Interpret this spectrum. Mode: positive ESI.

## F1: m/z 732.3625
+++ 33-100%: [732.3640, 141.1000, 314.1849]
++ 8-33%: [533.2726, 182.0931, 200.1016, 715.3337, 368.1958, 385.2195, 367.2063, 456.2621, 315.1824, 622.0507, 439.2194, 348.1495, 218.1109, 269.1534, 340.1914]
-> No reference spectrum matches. No formula scored well. Losses from the precursor: NH3 to 715.3337. tR 2.3 min.

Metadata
Source given for the study: Colostethus panamansis
MS platform: maXis
Medium: R2A broth
Setting: ventral skin
Extract: ethyl acetate
Dataset: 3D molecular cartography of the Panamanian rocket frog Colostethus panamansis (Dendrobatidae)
